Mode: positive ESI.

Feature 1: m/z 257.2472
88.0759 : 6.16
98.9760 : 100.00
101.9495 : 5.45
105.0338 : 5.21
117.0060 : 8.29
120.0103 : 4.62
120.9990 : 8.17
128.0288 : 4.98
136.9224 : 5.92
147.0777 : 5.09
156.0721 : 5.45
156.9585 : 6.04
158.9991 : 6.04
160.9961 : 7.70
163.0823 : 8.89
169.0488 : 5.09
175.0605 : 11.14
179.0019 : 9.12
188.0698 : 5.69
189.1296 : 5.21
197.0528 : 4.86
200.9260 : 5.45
Tentative composition C16H33O2+. Much of the strong signal is not assigned to this ion. Elutes at 4.0 min.

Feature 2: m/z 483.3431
135.1176 : 12.50 <C10H15+>
158.0818 : 11.17 <C7H12NO3+>
161.1358 : 14.76
185.1333 : 10.77 <C14H17+>
209.1341 : 16.88 <C16H17+>
212.1575 : 12.23 <C16H20+•>
213.1639 : 15.43 <C16H21+>
225.1626 : 10.50
227.1431 : 11.57 <C16H19O+>
229.1561 : 14.37 <C11H21N2O3+>
295.2441 : 9.84
305.2516 : 9.84
309.2610 : 11.83
319.2406 : 32.45
320.2485 : 9.17
337.2545 : 85.50 <C24H33O+>
338.2560 : 45.61 <C16H36NO6+>
412.2856 : 100.00 <C26H38NO3+ (loss of H9NO3)>
413.2848 : 36.96
430.2980 : 27.27 <C26H40NO4+ (loss of 2 H2O + NH3)>
470.2883 : 17.15
471.2843 : 9.84
Tentatively glycocholic acid, CC(CCC(=O)NCC(=O)O)C1CCC2C3C(O)CC4CC(O)CCC4(C)C3CC(O)C12C (C26H43NO6, [M+NH4]+). Likely class: Steroids and steroid derivatives. Elutes at 4.2 min.
Ranked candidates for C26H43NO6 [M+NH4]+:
  64% glycocholic acid, CC(CCC(=O)NCC(=O)O)C1CCC2C3C(O)CC4CC(O)CCC4(C)C3CC(O)C12C
  4% CC(CCC(=O)NCC(=O)O)C1CCC2C3(O)CCC4CC(O)CCC4(C)C3CC(O)C12C
  3% glycohyocholic acid, CC(CCC(=O)NCC(=O)O)C1CCC2C3C(O)C(O)C4CC(O)CCC4(C)C3CCC12C
  29% something else

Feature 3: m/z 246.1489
97.9924 : 4.14
98.9748 : 12.24
102.9964 : 4.55
116.0502 : 5.54 <C8H6N+>
130.0655 : 6.62 <C9H8N+>
135.8945 : 4.05
144.0439 : 9.51 <C9H6NO+>
146.0600 : 4.47 <C9H8NO+>
147.0816 : 4.05 <C10H11O+ (loss of C5H9NO)>
149.1200 : 4.22
158.0593 : 8.11 <C10H8NO+ (loss of C5H12O)>
159.0682 : 100.00 <C10H9NO+•>
159.1494 : 5.21
160.0753 : 7.28 <C10H10NO+ (loss of C5H10O)>
162.0564 : 4.05 <C9H8NO2+ (loss of C6H12)>
163.0196 : 10.09
170.9698 : 4.71
172.0770 : 24.07 <C11H10NO+ (loss of C4H10O)>
174.0573 : 4.30
186.0907 : 22.74 <C12H12NO+ (loss of C3H8O)>
225.0338 : 4.14
246.1481 : 12.24 <precursor>
Likely formula C15H19NO2 ([M+H]+, ion C15H20NO2+). Likely class: Quinolines and derivatives. Elutes at 4.3 min.

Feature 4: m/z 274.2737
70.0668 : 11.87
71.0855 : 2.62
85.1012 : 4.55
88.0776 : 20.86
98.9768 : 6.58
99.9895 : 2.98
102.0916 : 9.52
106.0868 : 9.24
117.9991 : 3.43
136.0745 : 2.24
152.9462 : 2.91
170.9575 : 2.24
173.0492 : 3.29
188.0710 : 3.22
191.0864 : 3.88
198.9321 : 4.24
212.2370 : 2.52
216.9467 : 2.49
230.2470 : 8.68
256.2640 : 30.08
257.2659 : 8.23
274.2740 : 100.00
[M+H]+ of C16H35NO2; a weak lead is Lauryldiethanolamine, CCCCCCCCCCCCN(CCO)CCO or something close to it. Elutes at 4.6 min.

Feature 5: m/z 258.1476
98.9757 : 46.39
115.0546 : 7.10 <C9H7+>
116.9872 : 5.22
120.0442 : 10.88 <C7H6NO+>
132.0455 : 7.17 <C8H6NO+>
142.9560 : 5.78
145.0493 : 5.72
147.0702 : 8.17
159.0686 : 100.00 <C10H9NO+•>
160.0737 : 24.45
172.0759 : 65.87 <C11H10NO+ (loss of C5H10O)>
173.0805 : 12.32
175.0603 : 11.57
176.0710 : 6.48 <C10H10NO2+ (loss of C6H10)>
183.0684 : 11.94 <C12H9NO+•>
184.0751 : 15.39 <C12H10NO+ (loss of C4H10O)>
185.0853 : 5.40
186.0917 : 24.63 <C12H12NO+ (loss of C4H8O)>
187.0948 : 7.42
198.0923 : 29.61 <C13H12NO+ (loss of C3H8O)>
199.0979 : 7.17
256.1695 : 19.98
Likely formula C16H19NO2 ([M+H]+, ion C16H20NO2+). Elutes at 4.6 min.
Ranked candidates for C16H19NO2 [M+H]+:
  11% CC(=O)CCCCCc1cc(=O)c2ccccc2[nH]1 (in silico)
  4% O=CCCCCCCc1cc(=O)c2ccccc2[nH]1 (in silico)
  85% something else

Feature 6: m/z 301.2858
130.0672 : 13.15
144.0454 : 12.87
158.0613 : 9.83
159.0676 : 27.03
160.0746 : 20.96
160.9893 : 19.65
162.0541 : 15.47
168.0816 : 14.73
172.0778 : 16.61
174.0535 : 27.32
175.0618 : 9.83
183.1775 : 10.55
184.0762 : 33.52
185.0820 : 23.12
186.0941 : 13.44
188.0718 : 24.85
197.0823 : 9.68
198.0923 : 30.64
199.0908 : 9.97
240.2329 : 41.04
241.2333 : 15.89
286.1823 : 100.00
Not annotated. Elutes at 4.6 min.

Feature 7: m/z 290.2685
72.0901 : 6.88
74.0616 : 7.58
88.0769 : 73.73 <C4H10NO+>
90.0561 : 5.66 <C3H8NO2+>
98.9755 : 12.44
111.9730 : 5.16
118.0887 : 21.34
120.0473 : 22.24
133.1121 : 6.67
154.8903 : 5.66
159.0693 : 24.37
161.0617 : 5.26
161.0825 : 8.29
168.0758 : 5.56
175.0629 : 17.59
226.2209 : 5.46
242.2480 : 100.00 <C15H32NO+ (loss of CH4O2)>
243.2493 : 19.81
270.1869 : 8.39
271.1855 : 6.37
272.2574 : 5.97 <C16H34NO2+ (loss of H2O)>
290.2679 : 16.28 <precursor>
Likely formula C16H35NO3 ([M+H]+, ion C16H36NO3+). Elutes at 4.7 min.

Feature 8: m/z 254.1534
97.9947 : 6.72
98.9855 : 5.83
130.0647 : 18.60 <C9H8N+>
131.0657 : 5.47
142.9559 : 5.11
144.0457 : 15.39 <C9H6NO+>
145.0627 : 5.83
158.0618 : 13.44
159.0687 : 100.00 <C10H9NO+•>
160.0742 : 6.66
160.0896 : 6.60
162.0547 : 14.92
168.0842 : 4.52
172.0751 : 28.00 <C11H10NO+ (loss of C6H10)>
175.0635 : 9.39
183.0679 : 9.39
184.0760 : 5.77 <C12H10NO+ (loss of C5H10)>
186.0524 : 5.17
186.0902 : 38.82
198.0914 : 4.82 <C13H12NO+ (loss of C4H8)>
210.0920 : 10.82 <C14H12NO+ (loss of C3H8)>
224.1081 : 9.28 <C15H14NO+ (loss of C2H6)>
Likely formula C17H19NO ([M+H]+, ion C17H20NO+). Elutes at 4.7 min.

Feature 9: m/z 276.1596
98.9769 : 24.27
103.0556 : 9.24 <C8H7+>
130.0644 : 13.96 <C9H8N+>
132.0452 : 100.00 <C8H6NO+>
133.0509 : 12.29
134.0610 : 16.08 <C8H8NO+>
134.0928 : 8.40
145.0509 : 9.35
146.0594 : 31.10 <C9H8NO+>
147.0636 : 8.40
155.0879 : 7.78
158.0621 : 13.23
160.0392 : 57.76 <C9H6NO2+>
161.0412 : 8.83
162.0553 : 41.48 <C9H8NO2+>
165.0625 : 8.72
174.0539 : 7.46
176.0697 : 13.76
178.0499 : 49.58 <C9H8NO3+ (loss of C7H14)>
191.0840 : 10.50
198.9335 : 9.14
274.2762 : 19.12
Tentatively 3-Heptyl-3-hydroxy-2,4(1H,3H)-quinoline-dione, CCCCCCCC1(O)C(=O)c2ccccc2N=C1O (C16H21NO3, [M+H]+). Elutes at 4.8 min.
Ranked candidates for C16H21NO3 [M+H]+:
  63% 3-Heptyl-3-hydroxy-2,4(1H,3H)-quinoline-dione, CCCCCCCC1(O)C(=O)c2ccccc2N=C1O
  37% something else

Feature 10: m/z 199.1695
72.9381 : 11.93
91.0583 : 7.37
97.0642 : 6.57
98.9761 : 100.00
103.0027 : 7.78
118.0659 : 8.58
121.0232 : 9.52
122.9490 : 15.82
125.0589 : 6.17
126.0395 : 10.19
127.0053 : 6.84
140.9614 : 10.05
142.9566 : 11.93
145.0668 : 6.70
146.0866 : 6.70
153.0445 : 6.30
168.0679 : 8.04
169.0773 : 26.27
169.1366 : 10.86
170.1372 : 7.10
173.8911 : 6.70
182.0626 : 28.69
Tentative composition C12H23O2+. Much of the strong signal is not assigned to this ion. Elutes at 5.0 min.

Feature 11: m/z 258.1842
98.9766 : 16.60
130.0667 : 7.72
145.0511 : 4.15
147.0680 : 4.43
158.0605 : 6.23 <C10H8NO+>
159.0681 : 87.16 <C10H9NO+•>
160.0727 : 12.62
172.0754 : 52.69 <C11H10NO+ (loss of C6H14)>
173.0798 : 8.17
175.0639 : 8.76
184.0733 : 7.72
186.0924 : 8.93 <C12H12NO+ (loss of C5H12)>
258.1849 : 100.00 <precursor>
Tentatively 2-n-octyl-4-hydroxyquinoline, CCCCCCCCc1cc(=O)c2ccccc2[nH]1 (C17H23NO, [M+H]+). Elutes at 5.1 min.
Ranked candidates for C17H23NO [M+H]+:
  62% 2-n-octyl-4-hydroxyquinoline, CCCCCCCCc1cc(=O)c2ccccc2[nH]1
  5% 2-(6-methylheptyl)-1H-quinolin-4-one, CC(C)CCCCCc1cc(=O)c2ccccc2[nH]1
  4% 2-(4-methylheptyl)-1H-quinolin-4-one, CCCC(C)CCCc1cc(=O)c2ccccc2[nH]1
  29% something else

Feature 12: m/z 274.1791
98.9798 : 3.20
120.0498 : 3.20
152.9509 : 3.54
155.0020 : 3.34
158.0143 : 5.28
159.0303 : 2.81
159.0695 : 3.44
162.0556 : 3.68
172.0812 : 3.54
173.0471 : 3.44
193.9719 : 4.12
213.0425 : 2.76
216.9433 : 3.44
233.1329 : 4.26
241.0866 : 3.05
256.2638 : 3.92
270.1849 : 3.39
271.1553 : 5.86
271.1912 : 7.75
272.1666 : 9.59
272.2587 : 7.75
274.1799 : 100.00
Ion formula C17H24NO2+; adduct and structure open. A better scan would help confirm this. Elutes at 5.1 min.

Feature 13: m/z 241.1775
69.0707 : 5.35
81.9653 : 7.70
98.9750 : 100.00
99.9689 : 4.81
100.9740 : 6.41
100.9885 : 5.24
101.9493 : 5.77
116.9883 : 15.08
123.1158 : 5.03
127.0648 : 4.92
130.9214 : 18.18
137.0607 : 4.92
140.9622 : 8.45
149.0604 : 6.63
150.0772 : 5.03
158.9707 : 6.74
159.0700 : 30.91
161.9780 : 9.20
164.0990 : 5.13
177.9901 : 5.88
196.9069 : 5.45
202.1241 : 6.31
Tentative composition C12H26NaO3+. This ion alone may not settle the call. Much of the strong signal is not assigned to this ion. Elutes at 5.2 min.

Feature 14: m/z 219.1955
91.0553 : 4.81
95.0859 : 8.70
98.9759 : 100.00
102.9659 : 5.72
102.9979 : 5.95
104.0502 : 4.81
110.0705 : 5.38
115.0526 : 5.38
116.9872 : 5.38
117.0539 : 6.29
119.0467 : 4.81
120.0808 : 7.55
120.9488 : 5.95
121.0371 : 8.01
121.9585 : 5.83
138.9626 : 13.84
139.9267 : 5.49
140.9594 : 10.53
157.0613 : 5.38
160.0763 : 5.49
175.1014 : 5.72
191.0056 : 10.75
Tentative composition C12H27O3+. Much of the strong signal is not assigned to this ion. Elutes at 5.2 min.

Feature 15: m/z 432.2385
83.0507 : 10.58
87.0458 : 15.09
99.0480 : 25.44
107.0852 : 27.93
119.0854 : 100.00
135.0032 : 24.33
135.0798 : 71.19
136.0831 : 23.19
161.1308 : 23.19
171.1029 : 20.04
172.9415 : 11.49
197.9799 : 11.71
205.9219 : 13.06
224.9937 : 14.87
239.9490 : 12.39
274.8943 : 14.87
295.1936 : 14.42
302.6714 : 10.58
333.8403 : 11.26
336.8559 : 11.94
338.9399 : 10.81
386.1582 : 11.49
Tentative composition C24H34NO6+. Much of the strong signal is not assigned to this ion. Elutes at 5.3 min.

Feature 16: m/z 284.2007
130.0647 : 4.74 <C9H8N+>
144.0439 : 8.36 <C9H6NO+>
158.0603 : 12.88 <C10H8NO+>
159.0682 : 100.00 <C10H9NO+•>
160.0726 : 7.18
162.0550 : 11.73
172.0757 : 25.34 <C11H10NO+>
173.0810 : 4.18
175.0628 : 4.33
186.0915 : 27.34 <C12H12NO+ (loss of C7H14)>
Likely formula C19H25NO ([M+H]+, ion C19H26NO+). Likely class: Quinolines and derivatives. Elutes at 5.6 min.
Ranked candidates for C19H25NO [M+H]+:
  10% CCCCCCCC=CCc1cc(=O)c2ccccc2[nH]1 (in silico)
  90% something else

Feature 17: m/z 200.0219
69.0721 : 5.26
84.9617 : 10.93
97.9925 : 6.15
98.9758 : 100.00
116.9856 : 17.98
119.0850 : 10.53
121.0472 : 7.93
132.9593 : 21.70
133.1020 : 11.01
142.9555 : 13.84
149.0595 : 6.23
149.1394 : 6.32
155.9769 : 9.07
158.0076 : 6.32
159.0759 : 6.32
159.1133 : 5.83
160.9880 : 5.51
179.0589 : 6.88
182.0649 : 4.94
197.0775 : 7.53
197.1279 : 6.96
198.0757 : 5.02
Reads as inorganic or metal-containing ion. A better scan would help confirm this. Elutes at 5.7 min.

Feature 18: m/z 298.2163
145.0522 : 4.10
158.0611 : 5.12 <C10H8NO+>
159.0679 : 100.00 <C10H9NO+•>
160.0730 : 13.88
172.0754 : 71.04 <C11H10NO+>
173.0810 : 17.54
184.0756 : 5.54 <C12H10NO+>
186.0911 : 6.85 <C12H12NO+>
198.0920 : 4.75 <C13H12NO+>
298.2160 : 88.48 <precursor>
[M+H]+ of C20H27NO; a weak lead is CCCCCCCCC=CCc1cc(=O)c2ccccc2[nH]1 or something close to it. Elutes at 5.9 min.
Ranked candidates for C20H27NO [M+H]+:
  53% CCCCCCCCC=CCc1cc(=O)c2ccccc2[nH]1
  6% 2-[(E)-dec-1-enyl]-1-methylquinolin-4-one, CCCCCCCCC=Cc1cc(=O)c2ccccc2n1C
  4% 2-octyl-1-prop-1-enylquinolin-4-one, CC=Cn1c(CCCCCCCC)cc(=O)c2ccccc21
  37% something else

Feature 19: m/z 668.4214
85.0295 : 21.51 <C4H5O2+>
111.0452 : 12.27 <C6H7O2+>
129.0542 : 61.67 <C6H9O3+>
135.1166 : 23.22 <C10H15+>
147.0660 : 25.81 <C6H11O4+>
153.0548 : 15.41 <C8H9O3+>
153.1280 : 89.70 <C10H17O+>
154.1310 : 14.27
157.0501 : 9.19 <C7H9O4+>
171.0663 : 13.33 <C8H11O4+>
171.1375 : 100.00 <C10H19O2+>
189.1497 : 16.88 <C10H21O3+>
211.1309 : 23.03
239.0911 : 11.62 <C12H15O5+>
275.1139 : 15.92 <C12H19O7+>
315.1052 : 72.71
357.1932 : 8.70 <C18H29O7+>
381.2612 : 83.50
382.2639 : 20.69
503.2487 : 35.67
504.2491 : 9.42
527.3201 : 43.99
Likely formula C32H58O13 ([M+NH4]+, ion C32H62NO13+). Elutes at 6.0 min.
Ranked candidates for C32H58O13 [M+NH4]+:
  47% Rha-Rha-C10-C10, CCCCCCCC(CC(=O)O)OC(=O)CC(CCCCCCC)OC1OC(C)C(O)C(O)C1OC1OC(C)C(O)C(O)C1O
  12% CCCCCCCC(CC(=O)O)OC(=O)CC(CCCCCCC)OC1OC(C)C(O)C(OC2OC(C)C(O)C(O)C2O)C1O
  41% something else

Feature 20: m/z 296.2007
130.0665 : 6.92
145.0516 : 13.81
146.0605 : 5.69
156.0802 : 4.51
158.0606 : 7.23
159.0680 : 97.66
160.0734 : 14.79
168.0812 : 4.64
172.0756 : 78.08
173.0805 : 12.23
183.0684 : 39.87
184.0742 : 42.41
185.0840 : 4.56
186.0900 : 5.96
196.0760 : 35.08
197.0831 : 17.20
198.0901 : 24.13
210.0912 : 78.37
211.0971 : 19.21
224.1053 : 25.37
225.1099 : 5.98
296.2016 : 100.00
Tentative formulas, best first: C20H26NO+ (score 0.80, explains 64%). If right, neutral C20H25NO, [M+H]+. Under C20H26NO+: main product ions: 210.0912 C14H12NO+, 196.0760 C13H10NO+, 172.0756 C11H10NO+, 168.0812 C12H10N+, 158.0606 C10H8NO+, 156.0802 C11H10N+, 146.0605 C9H8NO+, 130.0665 C9H8N+. Elutes at 6.0 min.

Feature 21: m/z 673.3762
129.0562 : 3.16
153.1275 : 3.40 <C10H17O+>
154.1295 : 1.93
169.0466 : 5.70 <C6H10NaO4+>
211.1310 : 10.48 <C10H20NaO3+>
315.1046 : 40.01 <C12H20NaO8+>
316.1102 : 5.68
333.1183 : 4.97
334.1221 : 1.88
357.1877 : 5.42
381.2614 : 41.82 <C20H38NaO5+>
382.2660 : 12.36
383.2678 : 2.90
503.2490 : 15.01
504.2489 : 2.98
527.3181 : 14.76 <C26H48NaO9+>
528.3225 : 5.47
673.3776 : 100.00 <precursor>
[M+Na]+ of C32H58O13; a weak lead is Rha-Rha-C10-C10, CCCCCCCC(CC(=O)O)OC(=O)CC(CCCCCCC)OC1OC(C)C(O)C(O)C1OC1OC(C)C(O)C(O)C1O or something close to it. Elutes at 6.0 min.
Ranked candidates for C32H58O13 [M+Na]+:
  66% Rha-Rha-C10-C10, CCCCCCCC(CC(=O)O)OC(=O)CC(CCCCCCC)OC1OC(C)C(O)C(O)C1OC1OC(C)C(O)C(O)C1O
  6% CCCCCCCC(CC(=O)O)OC(=O)CC(CCCCCCC)OC1OC(C)C(O)C(OC2OC(C)C(O)C(O)C2O)C1O
  5% CCCCCCCC(CC(=O)O)OC(=O)CC(CCCCCCC)OC1(OC2OC(C)C(O)C(O)C2O)COC(C)C(O)C1O
  4% CCCCCC(C)C(CC(=O)O)OC(=O)CC(OC1OC(C)C(O)C(O)C1OC1OC(C)C(O)C(O)C1O)C(C)CCCCC
  19% something else

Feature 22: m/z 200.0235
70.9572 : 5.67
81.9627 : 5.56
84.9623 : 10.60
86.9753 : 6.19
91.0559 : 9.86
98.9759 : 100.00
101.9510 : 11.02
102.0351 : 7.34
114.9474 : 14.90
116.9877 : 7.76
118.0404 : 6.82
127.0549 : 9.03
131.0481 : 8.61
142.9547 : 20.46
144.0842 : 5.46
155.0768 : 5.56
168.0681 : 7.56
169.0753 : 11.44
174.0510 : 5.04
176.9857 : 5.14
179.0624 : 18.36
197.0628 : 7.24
No confident match or formula. Elutes at 6.2 min.

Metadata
Source: Pseudomonas aeruginosa
Acquired on: maXis
Run details: method: Bruker maXis LC-MS/MS; strain: PA14
Dataset: MIMB Feature Based Molecular Networking for Metabolite Annotation Sample Data
Tags: Pseudomonas aeruginosa
